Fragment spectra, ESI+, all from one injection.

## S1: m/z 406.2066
155.0723:999 389.1801:737[C18H29O9+ (NH3 lost)] 236.0841:381 98.0332:256 97.0298:253[C5H5O2+] 390.1913:225 173.0831:203 217.1098:168 365.1079:128 287.0233:49 348.0959:47 210.8582:46 95.8686:46 110.9622:40
ID: Tentative composition C18H32NO9+. This scan alone may not settle the call. Estimated probability 0.82. Elutes at 17 s.

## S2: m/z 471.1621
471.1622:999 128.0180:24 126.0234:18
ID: Composition C20H32KO10+; not identified further. This ion alone may not settle the call. Elutes at 17 s.

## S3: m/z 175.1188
175.1185:999[precursor] 100.0760:899[C5H10NO+ (CH5N3O lost)] 116.0707:686[C5H10NO2+ (CH5N3 lost)] 115.0994:664 114.0915:643 130.0974:267[C5H12N3O+ (CH3NO lost)] 158.0922:235[C6H12N3O2+ (NH3 lost)] 159.0763:148 113.0711:90[C5H9N2O+ (CH6N2O lost)] 112.0871:77[C5H10N3+ (CH5NO2 lost)] 157.1081:50[C6H13N4O+ (H2O lost)] 117.0741:47 132.1017:39 84.0813:32 132.0209:31 128.1434:30
ID: Tentatively Arginine, NC(N)=NCCCC(N)C(=O)O (C6H14N4O2, [M+H]+). Estimated probability 0.64. Elutes at 18 s.
Ranked candidates for C6H14N4O2 [M+H]+: Arginine, NC(N)=NCCCC(N)C(=O)O, p=0.64 | none of these, p=0.36

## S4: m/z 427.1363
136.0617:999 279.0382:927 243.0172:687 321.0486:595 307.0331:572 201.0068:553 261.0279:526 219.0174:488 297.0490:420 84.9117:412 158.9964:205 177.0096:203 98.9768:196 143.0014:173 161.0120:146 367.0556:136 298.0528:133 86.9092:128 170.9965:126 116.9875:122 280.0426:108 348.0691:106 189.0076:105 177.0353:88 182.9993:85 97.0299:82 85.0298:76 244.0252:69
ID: Tentative composition C18H28KO9+. This ion alone may not settle the call. Some main peaks are unassigned, so the spectrum may be mixed. Elutes at 18 s.

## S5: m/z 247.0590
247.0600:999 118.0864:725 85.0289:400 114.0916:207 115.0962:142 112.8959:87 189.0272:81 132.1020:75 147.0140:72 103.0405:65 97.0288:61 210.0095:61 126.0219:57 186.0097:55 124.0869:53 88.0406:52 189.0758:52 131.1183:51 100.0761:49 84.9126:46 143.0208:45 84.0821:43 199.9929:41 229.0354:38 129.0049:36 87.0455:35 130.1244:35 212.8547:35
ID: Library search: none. No formula scored well. By mass alone: 118.0864 C5H12NO2+, 88.0406 C3H6NO2+, 85.0289 C4H5O2+, 84.0821 C5H10N+. Elutes at 20 s.

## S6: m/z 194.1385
194.1383:999[precursor] 150.1124:237[C6H16NO3+ (C2H4O lost)] 132.1019:165[C6H14NO2+ (C2H6O2 lost)] 172.9521:96 135.0440:68 88.0761:52[C4H10NO+ (C4H10O3 lost)] 190.9626:44 114.0916:32[C6H12NO+ (C2H8O3 lost)] 154.9415:23 179.0815:21 151.1159:16 133.1053:13 179.9904:11 188.9245:10 118.0863:10[C5H12NO2+ (C3H8O2 lost)] 89.0600:10[C4H9O2+ (C4H11NO2 lost)] 85.0289:9 178.0609:8 164.0939:8 152.1045:7 153.1021:7 185.0292:7 165.1011:7
ID: C8H20NO4+; most likely C8H19NO4 as [M+H]+. No structure assigned. Estimated probability 0.89. Elutes at 20 s.

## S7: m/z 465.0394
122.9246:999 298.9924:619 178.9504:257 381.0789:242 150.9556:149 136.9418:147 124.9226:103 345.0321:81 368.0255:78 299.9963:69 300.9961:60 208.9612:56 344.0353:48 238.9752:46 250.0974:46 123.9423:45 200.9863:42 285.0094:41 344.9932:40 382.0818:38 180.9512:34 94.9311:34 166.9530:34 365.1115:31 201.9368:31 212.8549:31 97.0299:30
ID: Reads as inorganic or metal-containing ion. Estimated probability 0.80. Elutes at 20 s.

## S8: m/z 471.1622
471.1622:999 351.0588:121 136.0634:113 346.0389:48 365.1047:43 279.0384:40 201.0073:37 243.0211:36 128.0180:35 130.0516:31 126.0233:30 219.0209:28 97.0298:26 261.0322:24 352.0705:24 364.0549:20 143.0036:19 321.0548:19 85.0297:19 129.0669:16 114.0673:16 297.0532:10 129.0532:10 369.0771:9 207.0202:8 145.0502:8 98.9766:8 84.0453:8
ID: Composition C20H32KO10+; not identified further. This ion alone may not settle the call. Elutes at 23 s.

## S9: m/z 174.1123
174.1123:999[precursor] 114.0915:184[C6H12NO+ (C2H4O2 lost)] 100.0760:149[C5H10NO+ (C3H6O2 lost)] 116.0708:82[C5H10NO2+ (C3H6O lost)] 84.9602:44 165.0070:36 100.9913:34 115.1001:34 130.0975:30 158.0922:29 119.0017:28 155.0701:23 111.0443:21[C6H7O2+ (C2H9NO lost)] 146.0810:20[C6H12NO3+ (C2H4 lost)] 84.0449:18[C4H6NO+ (C4H10O2 lost)] 130.0863:15[C6H12NO2+ (C2H4O lost)] 101.0600:14[C5H9O2+ (C3H7NO lost)] 129.0546:13[C6H9O3+ (C2H7N lost)] 128.1433:13 146.9962:13 130.0323:11 87.0445:10[C4H7O2+ (C4H9NO lost)] 128.9507:10 102.9706:10 112.0871:10 113.9640:9 83.0496:9[C5H7O+ (C3H9NO2 lost)] 151.9373:8
ID: C8H16NO3+; most likely C8H15NO3 as [M+H]+. No structure assigned. Estimated probability 0.88. Elutes at 25 s.

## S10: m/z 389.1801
155.0701:999 149.0233:659[C8H5O3+] 389.1798:402[precursor] 173.0807:304[C8H13O4+] 111.0456:194[C6H7O2+] 217.1071:192[C10H17O5+ (C8H12O4 lost)] 136.0616:97 156.0736:88 167.0361:82 83.0497:72[C5H7O+] 345.1533:59[C16H25O8+ (C2H4O lost)] 129.0544:53[C6H9O3+] 127.0753:52[C7H11O2+] 209.1034:49[C8H17O6+ (C10H12O3 lost)] 192.0793:39 165.0570:35 261.1371:35 101.0611:32 182.0835:32 174.0865:30
ID: Tentatively 1,4,7,14,17-pentaoxacyclotricosane-8,13,18,23-tetrone, O=C1CCCCC(=O)OCCOC(=O)CCCCC(=O)OCCOCCO1 (C18H28O9, [M+H]+). Estimated probability 0.65. Elutes at 26 s.
Ranked candidates for C18H28O9 [M+H]+: 1,4,7,14,17-pentaoxacyclotricosane-8,13,18,23-tetrone, O=C1CCCCC(=O)OCCOC(=O)CCCCC(=O)OCCOCCO1, p=0.65 | none of these, p=0.35

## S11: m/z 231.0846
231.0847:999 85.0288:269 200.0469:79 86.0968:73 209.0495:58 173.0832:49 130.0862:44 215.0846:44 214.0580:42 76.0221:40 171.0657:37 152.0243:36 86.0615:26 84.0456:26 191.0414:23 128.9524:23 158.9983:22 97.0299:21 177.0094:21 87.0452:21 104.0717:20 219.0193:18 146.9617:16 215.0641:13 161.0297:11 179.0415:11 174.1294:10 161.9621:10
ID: Tentative composition C9H12N4NaO2+. This ion alone may not settle the call. Elutes at 27 s.

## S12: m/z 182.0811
136.0756:999[C8H10NO+ tyrosine immonium] 159.0129:582 165.0544:440[C9H9O3+ (NH3 lost)] 123.0441:375[C7H7O2+ (C2H5NO lost)] 119.0492:231[C8H7O+ (CH5NO2 lost)] 147.0438:198[C9H7O2+ (H2O + NH3 lost)] 113.9638:178 130.9818:106 137.0791:102 116.9663:89 131.9740:89 144.9973:87 91.0546:79[C7H7+ benzyl/tropylium] 86.0969:76 160.0135:65 124.9998:55 166.0579:53 156.9973:50 159.9691:45 182.0807:38[precursor] 141.9583:36 124.0474:33 161.0092:31
ID: Likely Tyrosine, NC(Cc1ccc(O)cc1)C(=O)O (C9H11NO3, [M+H]+). Estimated probability 0.86. Elutes at 27 s.
Ranked candidates for C9H11NO3 [M+H]+: Tyrosine, NC(Cc1ccc(O)cc1)C(=O)O, p=0.86 | none of these, p=0.14

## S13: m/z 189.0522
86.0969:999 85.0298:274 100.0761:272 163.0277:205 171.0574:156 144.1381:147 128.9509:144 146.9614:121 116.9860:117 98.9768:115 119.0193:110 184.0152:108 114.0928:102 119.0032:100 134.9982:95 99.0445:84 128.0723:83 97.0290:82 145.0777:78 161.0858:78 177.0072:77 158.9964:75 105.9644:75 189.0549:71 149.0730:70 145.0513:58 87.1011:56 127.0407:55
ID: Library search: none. No formula scored well. By mass alone: 85.0298 C4H5O2+. Elutes at 27 s.

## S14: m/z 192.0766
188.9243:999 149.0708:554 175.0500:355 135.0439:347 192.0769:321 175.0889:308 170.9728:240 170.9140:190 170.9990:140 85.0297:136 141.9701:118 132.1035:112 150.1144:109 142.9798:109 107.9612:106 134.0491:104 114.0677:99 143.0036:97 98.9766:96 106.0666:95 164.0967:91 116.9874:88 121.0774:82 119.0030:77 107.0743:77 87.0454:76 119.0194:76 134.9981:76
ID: C9H10N3O2+; most likely C9H9N3O2 as [M+H]+. No structure assigned. Some main peaks are unassigned, so the spectrum may be mixed. Elutes at 28 s.

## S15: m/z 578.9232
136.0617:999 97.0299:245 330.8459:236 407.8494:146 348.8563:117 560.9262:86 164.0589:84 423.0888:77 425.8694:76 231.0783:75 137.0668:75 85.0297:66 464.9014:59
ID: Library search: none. No formula scored well. By mass alone: 97.0299 C5H5O2+, 85.0297 C4H5O2+. Elutes at 28 s.

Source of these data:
Sample origin: Homo sapiens
Acquired on: Q Exactive
Preparation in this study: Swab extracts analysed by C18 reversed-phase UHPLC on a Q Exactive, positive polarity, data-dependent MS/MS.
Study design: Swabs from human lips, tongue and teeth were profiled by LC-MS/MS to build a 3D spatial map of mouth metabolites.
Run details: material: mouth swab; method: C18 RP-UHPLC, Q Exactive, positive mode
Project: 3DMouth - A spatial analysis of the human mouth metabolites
